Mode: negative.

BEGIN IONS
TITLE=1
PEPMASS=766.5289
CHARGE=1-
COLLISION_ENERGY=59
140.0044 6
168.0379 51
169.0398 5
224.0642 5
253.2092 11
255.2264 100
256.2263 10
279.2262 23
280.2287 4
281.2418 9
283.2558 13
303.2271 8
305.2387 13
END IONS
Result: Composition C43H77NO8P-; not identified further. Elutes at 2.4 min.

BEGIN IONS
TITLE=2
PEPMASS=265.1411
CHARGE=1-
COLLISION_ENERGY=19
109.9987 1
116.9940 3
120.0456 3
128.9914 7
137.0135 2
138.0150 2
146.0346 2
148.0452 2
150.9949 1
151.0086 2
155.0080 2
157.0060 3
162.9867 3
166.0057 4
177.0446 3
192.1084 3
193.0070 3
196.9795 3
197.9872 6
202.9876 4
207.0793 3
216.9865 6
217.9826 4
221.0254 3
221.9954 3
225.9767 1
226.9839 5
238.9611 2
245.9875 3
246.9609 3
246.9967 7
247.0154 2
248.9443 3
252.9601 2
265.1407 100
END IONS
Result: Best ion formula, uncertain: C15H21O4-. This scan alone may not settle the call. Elutes at 1.4 min.

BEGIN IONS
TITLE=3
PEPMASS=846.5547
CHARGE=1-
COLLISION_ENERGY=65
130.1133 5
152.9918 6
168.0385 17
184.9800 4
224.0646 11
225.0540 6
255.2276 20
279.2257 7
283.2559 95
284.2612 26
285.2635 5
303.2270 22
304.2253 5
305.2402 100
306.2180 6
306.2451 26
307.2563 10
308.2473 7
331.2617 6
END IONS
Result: Best ion formula, uncertain: C48H81NO9P-. Elutes at 1.2 min.

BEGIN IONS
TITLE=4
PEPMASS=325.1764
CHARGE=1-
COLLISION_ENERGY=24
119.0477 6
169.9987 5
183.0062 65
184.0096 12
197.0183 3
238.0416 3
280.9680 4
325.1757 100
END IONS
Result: Probably not a sample metabolite as such: iron adduct ion, FeC12H33N2O4-. Elutes at 1.7 min.

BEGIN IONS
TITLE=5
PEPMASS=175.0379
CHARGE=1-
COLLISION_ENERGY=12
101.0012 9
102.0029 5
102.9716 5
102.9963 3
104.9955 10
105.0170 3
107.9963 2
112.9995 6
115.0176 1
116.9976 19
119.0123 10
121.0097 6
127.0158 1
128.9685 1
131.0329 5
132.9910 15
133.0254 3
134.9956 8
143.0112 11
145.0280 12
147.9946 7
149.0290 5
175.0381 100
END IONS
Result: Mass differences fit CH2O to 145.0280, CH4O to 143.0112, C3H6 to 132.9910. Elutes at 1.6 min.

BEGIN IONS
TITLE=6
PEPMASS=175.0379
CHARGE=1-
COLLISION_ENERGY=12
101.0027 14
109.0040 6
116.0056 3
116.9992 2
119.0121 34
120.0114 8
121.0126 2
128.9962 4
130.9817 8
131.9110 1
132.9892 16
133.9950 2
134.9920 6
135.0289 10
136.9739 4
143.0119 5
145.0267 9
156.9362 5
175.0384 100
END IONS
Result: Composition C10H7O3-; not identified further. This scan alone may not settle the call. Elutes at 0.1 min.

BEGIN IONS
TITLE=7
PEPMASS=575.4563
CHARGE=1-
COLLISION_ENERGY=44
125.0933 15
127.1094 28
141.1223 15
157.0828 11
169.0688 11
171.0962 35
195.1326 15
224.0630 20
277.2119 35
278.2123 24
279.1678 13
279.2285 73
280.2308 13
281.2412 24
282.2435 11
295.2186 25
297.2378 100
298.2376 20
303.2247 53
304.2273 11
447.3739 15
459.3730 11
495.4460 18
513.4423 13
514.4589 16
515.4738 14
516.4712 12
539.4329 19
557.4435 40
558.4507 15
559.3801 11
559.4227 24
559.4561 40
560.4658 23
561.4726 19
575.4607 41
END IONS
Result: Mass differences fit H2O to 557.4435, 2 H2O to 539.4329. Elutes at 2.3 min.

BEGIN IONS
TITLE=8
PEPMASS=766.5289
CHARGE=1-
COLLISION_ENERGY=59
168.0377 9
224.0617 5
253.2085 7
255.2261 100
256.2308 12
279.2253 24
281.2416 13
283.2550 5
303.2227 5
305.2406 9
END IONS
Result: Composition C43H77NO8P-; not identified further. Elutes at 1.3 min.

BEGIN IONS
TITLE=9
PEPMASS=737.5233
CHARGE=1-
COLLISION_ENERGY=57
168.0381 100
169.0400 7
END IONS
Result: Best ion formula, uncertain: C39H77ClN2O6P-. What was isolated is the M+2 isotope of that ion. Elutes at 1.5 min.

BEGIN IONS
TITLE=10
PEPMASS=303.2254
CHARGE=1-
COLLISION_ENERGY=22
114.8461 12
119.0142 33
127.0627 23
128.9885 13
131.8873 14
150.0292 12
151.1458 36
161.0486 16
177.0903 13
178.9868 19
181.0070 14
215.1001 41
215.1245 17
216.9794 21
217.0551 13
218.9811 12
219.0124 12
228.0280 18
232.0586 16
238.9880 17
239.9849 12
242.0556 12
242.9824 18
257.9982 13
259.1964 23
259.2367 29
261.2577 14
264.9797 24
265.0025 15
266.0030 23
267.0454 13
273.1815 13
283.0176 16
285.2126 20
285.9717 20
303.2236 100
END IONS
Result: Mass differences fit CO2 to 259.2367. Elutes at 1.3 min.

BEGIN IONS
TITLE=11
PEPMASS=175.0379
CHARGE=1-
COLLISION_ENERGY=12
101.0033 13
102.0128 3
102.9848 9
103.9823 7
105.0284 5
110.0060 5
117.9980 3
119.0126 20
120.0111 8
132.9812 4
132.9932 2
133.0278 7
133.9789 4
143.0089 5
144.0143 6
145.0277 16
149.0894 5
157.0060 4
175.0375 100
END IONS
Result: Mass differences fit CH2O to 145.0277, C2H2O to 133.0278. Elutes at 1.1 min.

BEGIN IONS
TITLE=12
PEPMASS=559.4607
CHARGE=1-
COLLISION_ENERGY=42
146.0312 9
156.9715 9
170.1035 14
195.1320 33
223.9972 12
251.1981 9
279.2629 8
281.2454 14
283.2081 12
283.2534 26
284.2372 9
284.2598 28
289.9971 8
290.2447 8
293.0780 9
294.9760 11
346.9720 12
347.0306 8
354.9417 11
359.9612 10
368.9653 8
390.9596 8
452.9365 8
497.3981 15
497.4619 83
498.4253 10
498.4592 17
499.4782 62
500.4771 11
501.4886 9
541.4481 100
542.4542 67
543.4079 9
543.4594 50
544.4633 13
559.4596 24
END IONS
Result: Mass differences fit H2O to 541.4481. Elutes at 2.0 min.

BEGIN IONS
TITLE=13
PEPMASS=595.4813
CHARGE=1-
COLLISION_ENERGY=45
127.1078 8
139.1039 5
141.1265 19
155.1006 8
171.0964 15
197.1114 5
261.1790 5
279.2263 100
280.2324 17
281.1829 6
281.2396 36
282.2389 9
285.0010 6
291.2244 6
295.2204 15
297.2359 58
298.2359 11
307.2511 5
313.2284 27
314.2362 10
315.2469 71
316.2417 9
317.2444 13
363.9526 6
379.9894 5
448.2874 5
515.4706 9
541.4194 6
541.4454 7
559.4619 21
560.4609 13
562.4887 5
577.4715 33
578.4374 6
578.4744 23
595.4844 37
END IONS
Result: Possibly a dimer of the ion at 297.2359. Mass differences fit H2O to 577.4715, 2 H2O to 559.4619. Elutes at 2.2 min.

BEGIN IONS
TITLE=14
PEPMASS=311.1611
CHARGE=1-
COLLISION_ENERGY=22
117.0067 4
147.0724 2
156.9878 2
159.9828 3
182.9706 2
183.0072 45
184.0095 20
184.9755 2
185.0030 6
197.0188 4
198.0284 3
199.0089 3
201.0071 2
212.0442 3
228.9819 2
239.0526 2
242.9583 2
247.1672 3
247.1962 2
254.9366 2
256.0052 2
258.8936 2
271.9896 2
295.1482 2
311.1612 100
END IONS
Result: Best ion formula, uncertain: C20H23O3-. This scan alone may not settle the call. Elutes at 0.7 min.

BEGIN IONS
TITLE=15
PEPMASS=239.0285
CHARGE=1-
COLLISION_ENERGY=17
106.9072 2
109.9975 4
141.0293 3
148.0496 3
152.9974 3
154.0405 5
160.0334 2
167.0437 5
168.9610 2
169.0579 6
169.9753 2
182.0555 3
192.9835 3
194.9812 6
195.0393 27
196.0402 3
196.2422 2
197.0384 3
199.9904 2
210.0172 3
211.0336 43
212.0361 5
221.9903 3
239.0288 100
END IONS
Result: Tentative formulas, best first: C9H7N2O6- (33% of fragment height). Mass differences fit CO to 211.0336, CO2 to 195.0393. By mass alone: 141.0293 C5H5N2O3-. Elutes at 1.9 min.

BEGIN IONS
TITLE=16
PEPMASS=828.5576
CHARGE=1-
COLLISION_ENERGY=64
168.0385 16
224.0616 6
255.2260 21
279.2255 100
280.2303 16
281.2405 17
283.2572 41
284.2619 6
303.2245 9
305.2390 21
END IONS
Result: Best ion formula, uncertain: C45H81NO10P-. What was isolated is the M+2 isotope of that ion. Elutes at 1.2 min.

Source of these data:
Sample origin: Homo sapiens
Mass spectrometer: Agilent 6550 QTOF
Preparation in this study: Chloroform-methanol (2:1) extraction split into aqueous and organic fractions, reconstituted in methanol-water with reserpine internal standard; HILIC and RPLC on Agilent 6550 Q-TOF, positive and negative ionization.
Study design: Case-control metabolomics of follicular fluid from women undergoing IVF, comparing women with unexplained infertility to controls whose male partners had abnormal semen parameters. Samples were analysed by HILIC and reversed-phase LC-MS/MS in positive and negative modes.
Material: follicular fluid
Method: HILIC negative mode
Sample: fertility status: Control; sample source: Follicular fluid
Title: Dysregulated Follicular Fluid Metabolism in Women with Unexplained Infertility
